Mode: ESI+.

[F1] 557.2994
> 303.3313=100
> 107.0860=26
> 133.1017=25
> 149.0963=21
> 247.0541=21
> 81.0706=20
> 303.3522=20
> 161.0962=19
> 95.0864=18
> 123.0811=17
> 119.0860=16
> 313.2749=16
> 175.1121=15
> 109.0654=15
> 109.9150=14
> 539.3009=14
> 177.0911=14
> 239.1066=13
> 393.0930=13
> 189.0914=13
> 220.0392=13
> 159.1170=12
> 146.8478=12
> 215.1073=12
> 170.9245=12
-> Tentative composition C25H49O11S+. This ion alone may not settle the call. tR 12.0 min.
Fragment ions: 81.0706: C6H9+; 95.0864: C7H11+; 107.0860: C8H11+; 109.0654: C7H9O+; 119.0860: C9H11+; 123.0811: C8H11O+; 133.1017: C10H13+; 149.0963: C10H13O+; 159.1170: C12H15+; 161.0962: C11H13O+; 175.1121: C12H15O+; 177.0911: C11H13O2+; 189.0914: C12H13O2+; 215.1073: C14H15O2+; 239.1066: C16H15O2+; 313.2749: C19H37O3+

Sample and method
Listed for the study as a whole: Synechococcus, environmental samples
Acquired on: Orbitrap QExactive HF
Preparation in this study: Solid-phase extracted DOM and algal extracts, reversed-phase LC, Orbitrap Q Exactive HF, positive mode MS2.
Material: mixture of algal extract and marine DOM
Project: DOM Interlab-LCMS 2021 - lab15
Tags: DOM, Interlab Study
